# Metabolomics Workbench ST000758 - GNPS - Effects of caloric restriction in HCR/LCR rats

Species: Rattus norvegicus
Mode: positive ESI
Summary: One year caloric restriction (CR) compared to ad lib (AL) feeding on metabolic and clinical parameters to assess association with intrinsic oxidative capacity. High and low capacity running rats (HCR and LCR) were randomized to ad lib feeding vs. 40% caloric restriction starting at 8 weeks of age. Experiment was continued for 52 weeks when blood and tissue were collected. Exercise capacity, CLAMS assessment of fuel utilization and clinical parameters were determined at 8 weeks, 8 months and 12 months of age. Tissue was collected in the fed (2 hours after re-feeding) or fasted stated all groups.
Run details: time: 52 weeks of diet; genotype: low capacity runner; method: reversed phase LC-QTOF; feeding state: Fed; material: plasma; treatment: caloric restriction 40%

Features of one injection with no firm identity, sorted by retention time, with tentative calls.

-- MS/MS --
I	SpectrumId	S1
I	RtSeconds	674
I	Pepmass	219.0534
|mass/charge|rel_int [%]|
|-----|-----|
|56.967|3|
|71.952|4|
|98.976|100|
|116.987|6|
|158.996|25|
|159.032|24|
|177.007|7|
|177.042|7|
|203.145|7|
Likely metal adduct ion. Estimated probability 0.60.

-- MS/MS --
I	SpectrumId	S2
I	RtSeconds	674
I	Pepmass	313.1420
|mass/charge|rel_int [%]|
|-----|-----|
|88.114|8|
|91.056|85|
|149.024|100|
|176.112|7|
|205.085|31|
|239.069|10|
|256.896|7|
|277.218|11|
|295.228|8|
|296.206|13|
Ion formula probably C19H21O4+. A better scan would help confirm this.

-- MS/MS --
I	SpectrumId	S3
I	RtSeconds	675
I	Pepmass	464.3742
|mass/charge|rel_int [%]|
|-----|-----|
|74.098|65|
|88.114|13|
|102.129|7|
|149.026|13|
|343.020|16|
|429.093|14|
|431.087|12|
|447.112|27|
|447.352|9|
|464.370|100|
Losses from the precursor: NH3 to 447.352. Small ions: 102.129 C6H16N+.

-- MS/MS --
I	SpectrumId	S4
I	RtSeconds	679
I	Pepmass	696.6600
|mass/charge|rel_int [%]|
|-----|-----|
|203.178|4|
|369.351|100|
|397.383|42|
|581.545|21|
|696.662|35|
Tentatively the lipid CE 20:1 (C47H82O2, [M+NH4]+). Estimated probability 0.91.
Peak assignments: 369.351 C27H45+; 397.383 C29H49+; 696.662 C47H86NO2+ (precursor)

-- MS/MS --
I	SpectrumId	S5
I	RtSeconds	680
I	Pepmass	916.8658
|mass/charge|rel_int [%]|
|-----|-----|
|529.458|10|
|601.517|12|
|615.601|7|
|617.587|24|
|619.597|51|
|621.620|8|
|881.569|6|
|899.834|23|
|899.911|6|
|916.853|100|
Ion formula probably C59H114NO5+. A better scan would help confirm this.

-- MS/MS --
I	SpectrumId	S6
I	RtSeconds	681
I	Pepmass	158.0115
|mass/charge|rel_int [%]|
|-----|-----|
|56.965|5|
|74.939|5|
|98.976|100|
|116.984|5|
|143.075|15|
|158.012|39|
Likely inorganic or metal-containing ion. Estimated probability 0.80.

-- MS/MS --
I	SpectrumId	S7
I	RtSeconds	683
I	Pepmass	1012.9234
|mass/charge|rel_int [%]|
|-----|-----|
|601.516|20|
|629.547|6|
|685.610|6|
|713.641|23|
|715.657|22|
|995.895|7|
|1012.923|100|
Composition C65H122NO6+; not identified further.

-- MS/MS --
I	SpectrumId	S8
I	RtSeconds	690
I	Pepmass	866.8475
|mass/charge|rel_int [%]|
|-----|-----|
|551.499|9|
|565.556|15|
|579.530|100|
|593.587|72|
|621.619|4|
Composition C55H112NO5+; not identified further.

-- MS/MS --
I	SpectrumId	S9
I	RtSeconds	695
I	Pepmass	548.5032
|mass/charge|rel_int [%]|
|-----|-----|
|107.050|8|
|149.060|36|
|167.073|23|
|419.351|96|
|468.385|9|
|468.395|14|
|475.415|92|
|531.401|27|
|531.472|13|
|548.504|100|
[M+NH4]+ of C35H62O3; probably Irganox 1076, CCCCCCCCCCCCCCCCCCOC(=O)CCc1cc(C(C)(C)C)c(O)c(C(C)(C)C)c1 or a near isomer. Likely class: Fatty Acyls. Estimated probability 0.85.
Chance of each structure for C35H62O3 [M+NH4]+: Irganox 1076, CCCCCCCCCCCCCCCCCCOC(=O)CCc1cc(C(C)(C)C)c(O)c(C(C)(C)C)c1 (0.38); octadecyl 3-(2,3-ditert-butyl-4-hydroxyphenyl)propanoate, CCCCCCCCCCCCCCCCCCOC(=O)CCc1ccc(O)c(C(C)(C)C)c1C(C)(C)C (0.03); none of these (0.59)
Peak assignments: 107.050 C7H7O+; 149.060 C9H9O2+; 419.351 C27H47O3+; 475.415 C31H55O3+; 548.504 C35H66NO3+ (precursor)

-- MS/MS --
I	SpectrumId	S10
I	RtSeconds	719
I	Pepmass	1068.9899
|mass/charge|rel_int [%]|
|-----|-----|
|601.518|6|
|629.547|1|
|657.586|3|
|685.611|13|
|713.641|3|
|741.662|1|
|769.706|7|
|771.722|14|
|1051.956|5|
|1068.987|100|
Ion C69H130NO6+, likely [M+NH4]+ of C69H126O6; structure open. Likely class: Glycerolipids. A better scan would help confirm this. Estimated probability 0.91.
Peak assignments: 601.518 C39H69O4+; 657.586 C43H77O4+; 685.611 C45H81O4+; 769.706 C51H93O4+; 771.722 C51H95O4+; 1068.987 C69H130NO6+ (precursor)

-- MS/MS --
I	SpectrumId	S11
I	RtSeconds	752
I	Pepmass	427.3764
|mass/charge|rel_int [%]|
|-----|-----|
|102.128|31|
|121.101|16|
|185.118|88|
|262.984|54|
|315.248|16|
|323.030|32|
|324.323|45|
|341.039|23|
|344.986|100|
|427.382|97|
Small ions: 121.101 C9H13+, 102.128 C6H16N+.

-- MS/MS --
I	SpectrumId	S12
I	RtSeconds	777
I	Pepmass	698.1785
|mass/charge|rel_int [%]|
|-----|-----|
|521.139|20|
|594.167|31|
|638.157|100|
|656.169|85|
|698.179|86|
Losses from the precursor: C2H2O to 656.169, C2H4O2 to 638.157.

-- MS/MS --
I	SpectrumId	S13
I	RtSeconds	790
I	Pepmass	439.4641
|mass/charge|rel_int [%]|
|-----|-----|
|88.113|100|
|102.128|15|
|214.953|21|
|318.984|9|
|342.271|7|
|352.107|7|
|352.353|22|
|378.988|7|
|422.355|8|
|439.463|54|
Small ions: 102.128 C6H16N+, 88.113 C5H14N+.

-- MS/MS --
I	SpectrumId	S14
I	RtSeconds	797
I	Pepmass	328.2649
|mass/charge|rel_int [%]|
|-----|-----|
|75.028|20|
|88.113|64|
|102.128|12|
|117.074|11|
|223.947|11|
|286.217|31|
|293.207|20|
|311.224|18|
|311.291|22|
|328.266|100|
Small ions: 102.128 C6H16N+, 88.113 C5H14N+.

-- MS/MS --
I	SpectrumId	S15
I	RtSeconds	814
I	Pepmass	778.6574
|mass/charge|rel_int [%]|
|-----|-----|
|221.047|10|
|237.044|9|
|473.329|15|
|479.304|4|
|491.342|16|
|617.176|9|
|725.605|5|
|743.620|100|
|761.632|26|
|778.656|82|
Losses from the precursor: NH3 to 761.632, H2O + NH3 to 743.620.

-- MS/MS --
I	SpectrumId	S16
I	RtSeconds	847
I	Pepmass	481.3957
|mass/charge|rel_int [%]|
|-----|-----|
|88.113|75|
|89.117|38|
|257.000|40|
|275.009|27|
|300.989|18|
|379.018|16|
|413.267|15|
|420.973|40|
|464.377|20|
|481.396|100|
Small ions: 88.113 C5H14N+.

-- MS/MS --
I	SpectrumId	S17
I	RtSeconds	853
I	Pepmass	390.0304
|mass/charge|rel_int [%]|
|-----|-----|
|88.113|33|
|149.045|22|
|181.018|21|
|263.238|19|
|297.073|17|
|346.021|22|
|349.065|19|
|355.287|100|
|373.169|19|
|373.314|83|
Small ions: 88.113 C5H14N+.

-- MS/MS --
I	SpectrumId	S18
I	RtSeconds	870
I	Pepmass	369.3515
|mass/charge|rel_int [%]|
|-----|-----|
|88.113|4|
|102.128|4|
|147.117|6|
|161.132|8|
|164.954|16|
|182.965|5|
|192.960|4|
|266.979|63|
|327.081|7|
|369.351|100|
Small ions: 147.117 C11H15+, 102.128 C6H16N+.

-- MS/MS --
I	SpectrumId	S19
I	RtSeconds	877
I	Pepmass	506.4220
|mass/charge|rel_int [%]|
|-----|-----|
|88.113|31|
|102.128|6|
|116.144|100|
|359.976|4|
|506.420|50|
Small ions: 116.144 C7H18N+, 102.128 C6H16N+, 88.113 C5H14N+. Formula candidates: C31H56NO4+ (score 0.37, explains 80%).

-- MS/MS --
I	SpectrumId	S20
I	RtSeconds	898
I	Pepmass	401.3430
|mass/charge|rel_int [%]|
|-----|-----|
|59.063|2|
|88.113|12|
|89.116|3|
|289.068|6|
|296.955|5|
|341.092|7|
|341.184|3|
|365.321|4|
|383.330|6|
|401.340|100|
Ion formula probably C27H45O2+.

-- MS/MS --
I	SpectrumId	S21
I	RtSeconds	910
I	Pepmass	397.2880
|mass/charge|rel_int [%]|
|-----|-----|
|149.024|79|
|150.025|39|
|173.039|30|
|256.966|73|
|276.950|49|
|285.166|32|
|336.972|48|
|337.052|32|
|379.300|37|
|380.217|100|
No confident match or formula.

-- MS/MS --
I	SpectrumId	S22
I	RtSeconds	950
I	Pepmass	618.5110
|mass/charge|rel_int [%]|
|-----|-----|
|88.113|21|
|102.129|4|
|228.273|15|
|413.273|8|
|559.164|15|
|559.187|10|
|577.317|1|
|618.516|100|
Small ions: 102.129 C6H16N+, 88.113 C5H14N+.

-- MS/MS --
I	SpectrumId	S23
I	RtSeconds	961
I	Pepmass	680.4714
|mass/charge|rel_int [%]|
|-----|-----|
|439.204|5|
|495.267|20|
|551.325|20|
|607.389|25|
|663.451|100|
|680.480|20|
Losses from the precursor: NH3 to 663.451. Formula candidates: C35H70NO9S+ (score 0.11, explains 92%).

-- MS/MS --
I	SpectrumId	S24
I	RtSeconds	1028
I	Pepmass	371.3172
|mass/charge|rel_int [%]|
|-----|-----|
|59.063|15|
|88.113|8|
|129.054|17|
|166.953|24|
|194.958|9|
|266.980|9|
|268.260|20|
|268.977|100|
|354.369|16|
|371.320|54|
Small ions: 88.113 C5H14N+.

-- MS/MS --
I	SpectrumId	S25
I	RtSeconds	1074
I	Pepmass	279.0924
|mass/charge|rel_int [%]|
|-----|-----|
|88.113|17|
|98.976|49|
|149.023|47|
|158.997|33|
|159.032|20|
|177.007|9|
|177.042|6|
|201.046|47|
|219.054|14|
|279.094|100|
Composition C18H16OP+; not identified further. Some main peaks are unassigned, so the spectrum may be mixed.

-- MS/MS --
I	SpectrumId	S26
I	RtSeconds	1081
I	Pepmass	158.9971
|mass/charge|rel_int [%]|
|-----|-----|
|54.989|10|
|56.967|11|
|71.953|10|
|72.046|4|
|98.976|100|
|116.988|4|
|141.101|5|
Likely inorganic or metal-containing ion. Estimated probability 0.80.
